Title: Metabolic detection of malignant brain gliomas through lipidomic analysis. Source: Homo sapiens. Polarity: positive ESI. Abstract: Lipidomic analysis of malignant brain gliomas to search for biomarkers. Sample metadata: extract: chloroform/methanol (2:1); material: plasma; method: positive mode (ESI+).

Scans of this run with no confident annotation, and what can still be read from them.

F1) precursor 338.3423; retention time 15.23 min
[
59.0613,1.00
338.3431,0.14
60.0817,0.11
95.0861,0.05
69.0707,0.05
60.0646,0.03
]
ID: Best ion formula, uncertain: C22H44NO+. This spectrum alone may not be enough to confirm it. Some main peaks are unassigned, so the spectrum may be mixed.

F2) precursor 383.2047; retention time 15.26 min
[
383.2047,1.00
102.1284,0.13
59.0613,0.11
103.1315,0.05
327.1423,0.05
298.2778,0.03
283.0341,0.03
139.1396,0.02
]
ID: Best ion formula, uncertain: C18H32NaO7+. This scan alone may not settle the call.

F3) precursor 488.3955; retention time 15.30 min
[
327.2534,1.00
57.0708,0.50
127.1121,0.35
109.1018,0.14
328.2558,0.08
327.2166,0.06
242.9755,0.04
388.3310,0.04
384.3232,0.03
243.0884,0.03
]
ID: Best ion formula, uncertain: C27H54NO6+.

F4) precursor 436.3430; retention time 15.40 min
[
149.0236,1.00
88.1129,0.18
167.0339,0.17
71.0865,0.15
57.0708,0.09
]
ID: Ion C26H46NO4+, likely [M+NH4]+ of C26H42O4; structure open. Estimated probability 0.91.
Candidates for C26H42O4 [M+NH4]+, with the chance of each: 11% Dinonyl phthalate, CCCCCCCCCOC(=O)c1ccccc1C(=O)OCCCCCCCCC; 5% Octyl decyl phthalate, CCCCCCCCCCOC(=O)c1ccccc1C(=O)OCCCCCCCC; 4% 1-O-heptyl 2-O-undecyl benzene-1,2-dicarboxylate, CCCCCCCCCCCOC(=O)c1ccccc1C(=O)OCCCCCCC; 3% bis(2-ethylheptyl) benzene-1,2-dicarboxylate, CCCCCC(CC)COC(=O)c1ccccc1C(=O)OCC(CC)CCCCC; 77% none of these
Peak formulas, by exact mass: m/z 167.0339 C8H7O4+; m/z 149.0236 C8H5O3+; m/z 71.0865 C5H11+; m/z 57.0708 C4H9+

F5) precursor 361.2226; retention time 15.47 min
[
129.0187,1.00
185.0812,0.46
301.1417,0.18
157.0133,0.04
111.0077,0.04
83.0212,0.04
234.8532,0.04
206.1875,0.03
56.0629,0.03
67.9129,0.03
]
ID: Likely Tributyl citrate, CCCCOC(=O)CC(O)(CC(=O)OCCCC)C(=O)OCCCC (C18H32O7, [M+H]+). Estimated probability 0.87.
Candidates for C18H32O7 [M+H]+, with the chance of each: 87% Tributyl citrate, CCCCOC(=O)CC(O)(CC(=O)OCCCC)C(=O)OCCCC; 4% tris(2-methylpropyl) 2-hydroxypropane-1,2,3-tricarboxylate, CC(C)COC(=O)CC(O)(CC(=O)OCC(C)C)C(=O)OCC(C)C; 9% none of these
Peak formulas, by exact mass: m/z 185.0812 C9H13O4+; m/z 157.0133 C6H5O5+; m/z 129.0187 C5H5O4+; m/z 111.0077 C5H3O3+

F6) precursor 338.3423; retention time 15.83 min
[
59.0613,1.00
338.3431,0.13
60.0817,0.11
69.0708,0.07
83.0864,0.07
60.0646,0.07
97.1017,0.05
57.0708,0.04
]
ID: Best ion formula, uncertain: C22H44NO+. This spectrum alone may not be enough to confirm it. Some main peaks are unassigned, so the spectrum may be mixed.

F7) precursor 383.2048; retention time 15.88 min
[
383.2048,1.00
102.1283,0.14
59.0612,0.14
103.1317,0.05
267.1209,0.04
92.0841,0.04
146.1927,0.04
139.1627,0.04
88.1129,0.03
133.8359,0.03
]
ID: Best ion formula, uncertain: C18H32NaO7+. This scan alone may not settle the call.

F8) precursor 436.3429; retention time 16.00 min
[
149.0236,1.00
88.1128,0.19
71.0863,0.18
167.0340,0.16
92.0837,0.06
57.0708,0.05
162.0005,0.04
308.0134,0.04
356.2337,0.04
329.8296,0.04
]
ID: Ion C26H46NO4+, likely [M+NH4]+ of C26H42O4; structure open. Estimated probability 0.90.
Candidates for C26H42O4 [M+NH4]+, with the chance of each: 11% Dinonyl phthalate, CCCCCCCCCOC(=O)c1ccccc1C(=O)OCCCCCCCCC; 5% Octyl decyl phthalate, CCCCCCCCCCOC(=O)c1ccccc1C(=O)OCCCCCCCC; 4% 1-O-heptyl 2-O-undecyl benzene-1,2-dicarboxylate, CCCCCCCCCCCOC(=O)c1ccccc1C(=O)OCCCCCCC; 3% bis(2-ethylheptyl) benzene-1,2-dicarboxylate, CCCCCC(CC)COC(=O)c1ccccc1C(=O)OCC(CC)CCCCC; 77% none of these
Peak formulas, by exact mass: m/z 167.0340 C8H7O4+; m/z 149.0236 C8H5O3+; m/z 71.0863 C5H11+; m/z 57.0708 C4H9+

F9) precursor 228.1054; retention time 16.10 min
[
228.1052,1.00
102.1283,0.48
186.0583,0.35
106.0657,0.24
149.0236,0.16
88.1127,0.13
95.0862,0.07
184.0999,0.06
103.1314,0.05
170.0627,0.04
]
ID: Precursor loses C3H6 to 186.0583. Small ions: 106.0657 C7H8N+, 102.1283 C6H16N+, 95.0862 C7H11+, 88.1127 C5H14N+.

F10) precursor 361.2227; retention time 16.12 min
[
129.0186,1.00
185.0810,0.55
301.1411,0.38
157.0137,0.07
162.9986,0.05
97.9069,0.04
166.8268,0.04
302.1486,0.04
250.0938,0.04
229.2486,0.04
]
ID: [M+H]+ of C18H32O7; best candidate, uncertain: Tributyl citrate, CCCCOC(=O)CC(O)(CC(=O)OCCCC)C(=O)OCCCC. Another ion of the same compound would help confirm this. Estimated probability 0.62.
Peak formulas, by exact mass: m/z 185.0810 C9H13O4+; m/z 157.0137 C6H5O5+; m/z 129.0186 C5H5O4+

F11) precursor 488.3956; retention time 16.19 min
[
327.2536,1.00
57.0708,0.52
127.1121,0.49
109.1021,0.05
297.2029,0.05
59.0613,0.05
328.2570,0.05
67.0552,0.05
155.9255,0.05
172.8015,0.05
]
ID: Best ion formula, uncertain: C27H54NO6+.
Peak formulas, by exact mass: m/z 327.2536 C19H35O4+; m/z 127.1121 C8H15O+; m/z 109.1021 C8H13+; m/z 67.0552 C5H7+; m/z 57.0708 C4H9+

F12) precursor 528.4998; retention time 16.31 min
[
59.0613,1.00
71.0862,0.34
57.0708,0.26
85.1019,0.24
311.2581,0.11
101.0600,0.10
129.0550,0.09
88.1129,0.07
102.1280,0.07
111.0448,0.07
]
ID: Ion C32H66NO4+, likely [M+NH4]+ of C32H62O4; structure open. Some main peaks are unassigned, so the spectrum may be mixed.

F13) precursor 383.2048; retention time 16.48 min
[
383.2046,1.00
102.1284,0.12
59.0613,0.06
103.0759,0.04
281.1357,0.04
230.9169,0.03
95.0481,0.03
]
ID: Best ion formula, uncertain: C18H32NaO7+. This scan alone may not settle the call.

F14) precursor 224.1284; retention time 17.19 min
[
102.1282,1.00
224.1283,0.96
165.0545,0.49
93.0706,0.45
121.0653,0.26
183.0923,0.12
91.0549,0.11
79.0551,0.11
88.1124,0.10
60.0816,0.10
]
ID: The ion is C12H18NO3+. Estimated probability 1.00.
Peak formulas, by exact mass: m/z 224.1283 C12H18NO3+ (precursor); m/z 165.0545 C9H9O3+ (C3H9N lost); m/z 121.0653 C8H9O+; m/z 93.0706 C7H9+; m/z 91.0549 C7H7+; m/z 88.1124 C5H14N+; m/z 79.0551 C6H7+; m/z 60.0816 C3H10N+

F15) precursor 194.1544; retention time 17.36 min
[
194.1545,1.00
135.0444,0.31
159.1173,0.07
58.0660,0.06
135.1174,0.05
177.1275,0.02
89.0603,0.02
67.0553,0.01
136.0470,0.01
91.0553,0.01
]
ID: Ion C12H20NO+, likely [M+H]+ of C12H19NO; structure open.

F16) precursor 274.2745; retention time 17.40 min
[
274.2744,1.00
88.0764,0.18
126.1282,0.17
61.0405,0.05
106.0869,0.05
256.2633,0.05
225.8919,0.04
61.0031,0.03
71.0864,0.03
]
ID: Tentatively Lauryldiethanolamine, CCCCCCCCCCCCN(CCO)CCO or a related isomer (C16H35NO2, [M+H]+). Estimated probability 0.50.
Candidates, with the chance of each: 37% Lauryldiethanolamine, CCCCCCCCCCCCN(CCO)CCO as [M+H]+; 3% Palmitic acid, CCCCCCCCCCCCCCCC(=O)O as [M+NH4]+; 60% none of these
Peak formulas, by exact mass: m/z 274.2744 C16H36NO2+ (precursor); m/z 126.1282 C8H16N+; m/z 106.0869 C4H12NO2+; m/z 88.0764 C4H10NO+; m/z 71.0864 C5H11+
